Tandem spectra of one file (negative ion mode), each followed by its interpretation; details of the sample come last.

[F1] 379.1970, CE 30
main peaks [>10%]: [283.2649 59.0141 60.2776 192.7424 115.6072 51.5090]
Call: Tentative composition C17H31O9-. This ion alone may not settle the call. Some main peaks are unassigned, so the spectrum may be mixed. The spectrum may be mixed. Eluted at 357 s.

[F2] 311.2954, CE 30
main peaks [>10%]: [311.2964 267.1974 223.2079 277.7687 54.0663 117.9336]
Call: Tentative composition C20H39O2-. A better scan would help confirm this. The spectrum may be mixed. Eluted at 357 s.

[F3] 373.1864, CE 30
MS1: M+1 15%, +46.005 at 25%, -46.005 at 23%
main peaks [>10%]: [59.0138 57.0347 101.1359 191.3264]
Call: The ion is C18H29O8-. Estimated probability 0.94. Eluted at 358 s.
Peaks: 59.0138 C2H3O2- | 57.0347 C3H5O-

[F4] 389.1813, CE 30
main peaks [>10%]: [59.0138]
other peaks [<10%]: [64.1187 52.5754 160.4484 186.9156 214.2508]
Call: Tentative composition C18H29O9-. Estimated probability 0.73. The spectrum may be mixed. Eluted at 358 s.
Peaks: 59.0138 C2H3O2-

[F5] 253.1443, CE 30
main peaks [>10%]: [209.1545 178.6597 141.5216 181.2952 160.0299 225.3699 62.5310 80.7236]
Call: The ion is C14H21O4-. A better scan would help confirm this. The spectrum may be mixed. Eluted at 359 s.

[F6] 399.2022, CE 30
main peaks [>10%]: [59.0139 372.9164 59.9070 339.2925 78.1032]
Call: Tentative composition C20H31O8-. Some main peaks are unassigned, so the spectrum may be mixed. The spectrum may be mixed. Eluted at 359 s.

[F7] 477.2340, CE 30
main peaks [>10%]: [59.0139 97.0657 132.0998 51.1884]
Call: Tentative composition C22H37O11-. Estimated probability 0.54. The spectrum may be mixed. Eluted at 359 s.
Peaks: 97.0657 C6H9O- | 59.0139 C2H3O2-

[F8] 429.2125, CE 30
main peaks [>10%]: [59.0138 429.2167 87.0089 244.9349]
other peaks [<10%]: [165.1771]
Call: Tentative composition C21H33O9-. Estimated probability 0.85. The spectrum may be mixed. Eluted at 359 s.
Peaks: 429.2167 precursor | 87.0089 C3H3O3- | 59.0138 C2H3O2-

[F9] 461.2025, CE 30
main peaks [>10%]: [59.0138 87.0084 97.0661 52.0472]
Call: Tentative composition C21H33O11-. A better scan would help confirm this. Estimated probability 0.90. The spectrum may be mixed. Eluted at 359 s.
Peaks: 97.0661 C6H9O- | 87.0084 C3H3O3- | 59.0138 C2H3O2-

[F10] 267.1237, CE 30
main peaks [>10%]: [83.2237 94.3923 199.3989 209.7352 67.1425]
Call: Tentative composition C14H19O5-. This ion alone may not settle the call. The spectrum may be mixed. Eluted at 359 s.

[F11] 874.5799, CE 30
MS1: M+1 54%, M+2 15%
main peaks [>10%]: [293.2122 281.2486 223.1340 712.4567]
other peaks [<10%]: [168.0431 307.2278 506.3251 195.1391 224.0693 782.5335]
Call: Likely the lipid PC 36:3;O2 (C44H82NO10P, [M+CH3COO]-). Estimated probability 0.74. Eluted at 359 s.
Peaks: 782.5335 C43H77NO9P- loss of C3H8O3 | 712.4567 C38H67NO9P- loss of C8H18O3 | 506.3251 C25H49NO7P- | 307.2278 C19H31O3- | 293.2122 C18H29O3- | 281.2486 C18H33O2- | 224.0693 C7H15NO5P- | 223.1340 C13H19O3- | 195.1391 C12H19O2- | 168.0431 C4H11NO4P-

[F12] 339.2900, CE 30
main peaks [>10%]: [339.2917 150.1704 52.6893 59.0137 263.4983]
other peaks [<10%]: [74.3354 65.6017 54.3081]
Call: Tentative composition C21H39O3-. A better scan would help confirm this. The spectrum may be mixed. Eluted at 360 s.

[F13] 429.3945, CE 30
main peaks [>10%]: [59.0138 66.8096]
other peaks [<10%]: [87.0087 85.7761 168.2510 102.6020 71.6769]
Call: Tentative composition C26H53O4-. Estimated probability 0.66. The spectrum may be mixed. Eluted at 360 s.
Peaks: 87.0087 C3H3O3- | 59.0138 C2H3O2-

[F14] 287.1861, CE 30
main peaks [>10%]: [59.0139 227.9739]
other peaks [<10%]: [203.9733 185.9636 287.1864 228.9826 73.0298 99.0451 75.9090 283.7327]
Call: Tentative composition C15H27O5-. This ion alone may not settle the call. Estimated probability 0.86. The spectrum may be mixed. Eluted at 360 s.
Peaks: 287.1864 precursor | 99.0451 C5H7O2- loss of C10H20O3 | 73.0298 C3H5O2- | 59.0139 C2H3O2-

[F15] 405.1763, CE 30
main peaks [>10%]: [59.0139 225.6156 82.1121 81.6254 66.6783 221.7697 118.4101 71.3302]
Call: Tentative composition C18H29O10-. Some main peaks are unassigned, so the spectrum may be mixed. The spectrum may be mixed. Eluted at 360 s.

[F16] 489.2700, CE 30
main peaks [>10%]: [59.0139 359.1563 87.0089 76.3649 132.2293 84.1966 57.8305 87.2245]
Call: Tentative composition C24H41O10-. A better scan would help confirm this. Some main peaks are unassigned, so the spectrum may be mixed. The spectrum may be mixed. Eluted at 360 s.

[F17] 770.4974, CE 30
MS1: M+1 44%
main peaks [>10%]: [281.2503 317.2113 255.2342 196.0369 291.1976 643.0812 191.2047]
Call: Tentative composition C41H73NO10P-. A better scan would help confirm this. Eluted at 360 s.

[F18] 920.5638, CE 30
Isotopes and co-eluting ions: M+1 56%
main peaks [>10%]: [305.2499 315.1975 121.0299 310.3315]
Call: Tentative composition C50H83NO12P-. A better scan would help confirm this. Eluted at 360 s.

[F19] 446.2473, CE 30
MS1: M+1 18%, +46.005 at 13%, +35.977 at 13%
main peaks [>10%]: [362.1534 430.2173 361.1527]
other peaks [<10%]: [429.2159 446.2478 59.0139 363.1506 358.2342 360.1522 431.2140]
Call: Tentative composition C22H37O9-. What was isolated is the M+1 isotope of that ion. Eluted at 360 s.

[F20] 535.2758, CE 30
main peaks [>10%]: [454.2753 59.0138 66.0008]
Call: Tentative composition C25H43O12-. This ion alone may not settle the call. The spectrum may be mixed. Eluted at 360 s.

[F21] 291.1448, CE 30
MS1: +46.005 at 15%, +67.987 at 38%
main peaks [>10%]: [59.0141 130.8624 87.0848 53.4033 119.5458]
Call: The ion is C13H23O7-. This ion alone may not settle the call. Some main peaks are unassigned, so the spectrum may be mixed. Eluted at 361 s.

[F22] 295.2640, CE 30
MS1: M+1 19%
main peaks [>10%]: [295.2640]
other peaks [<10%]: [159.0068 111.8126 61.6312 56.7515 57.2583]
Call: Tentative composition C19H35O2-. A better scan would help confirm this. Eluted at 361 s.

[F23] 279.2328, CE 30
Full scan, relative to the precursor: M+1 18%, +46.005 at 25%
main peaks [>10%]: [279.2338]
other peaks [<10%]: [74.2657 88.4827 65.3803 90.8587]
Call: Tentative composition C18H31O2-. A better scan would help confirm this. Eluted at 361 s.

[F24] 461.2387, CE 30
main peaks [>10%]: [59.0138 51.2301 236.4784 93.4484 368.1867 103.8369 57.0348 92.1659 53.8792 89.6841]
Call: Tentative composition C22H37O10-. The spectrum may be mixed. Eluted at 361 s.

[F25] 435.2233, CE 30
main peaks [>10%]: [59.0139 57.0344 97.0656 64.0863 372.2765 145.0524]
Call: Tentative composition C20H35O10-. A better scan would help confirm this. Estimated probability 0.88. The spectrum may be mixed. Eluted at 361 s.
Peaks: 97.0656 C6H9O- | 59.0139 C2H3O2- | 57.0344 C3H5O-

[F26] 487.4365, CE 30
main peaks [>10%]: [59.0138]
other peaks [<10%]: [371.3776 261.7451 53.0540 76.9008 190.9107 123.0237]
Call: Formula candidates: C29H59O5- (48% of fragment height). Top candidate: [M-H]- of C29H60O5. The spectrum may be mixed. Eluted at 361 s.

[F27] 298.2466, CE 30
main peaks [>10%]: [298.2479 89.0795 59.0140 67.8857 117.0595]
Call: Tentative composition C18H33O3-. What was isolated is the M+1 isotope of that ion. Eluted at 362 s.

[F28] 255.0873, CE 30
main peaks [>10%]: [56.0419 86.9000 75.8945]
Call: The ion is C12H15O6-. A better scan would help confirm this. The spectrum may be mixed. Eluted at 362 s.

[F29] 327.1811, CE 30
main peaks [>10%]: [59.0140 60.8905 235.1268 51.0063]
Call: Tentative composition C17H27O6-. The spectrum may be mixed. Eluted at 362 s.

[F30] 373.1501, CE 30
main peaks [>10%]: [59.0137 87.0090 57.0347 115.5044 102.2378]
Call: The ion is C17H25O9-. A better scan would help confirm this. Estimated probability 0.93. The spectrum may be mixed. Eluted at 362 s.
Peaks: 87.0090 C3H3O3- | 59.0137 C2H3O2- | 57.0347 C3H5O-

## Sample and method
Organism or sample type: Caenorhabditis elegans
Instrument: Thermo Orbitrap ID-X Tribrid
This injection: time: day 1 adult; method: negative mode lipidomics, C18; medium: NGM plates with OP50, 51 mM NaCl; material: whole worms (day 1 adults); genotype: wild type; sample source: C.Elegans tissue
Project: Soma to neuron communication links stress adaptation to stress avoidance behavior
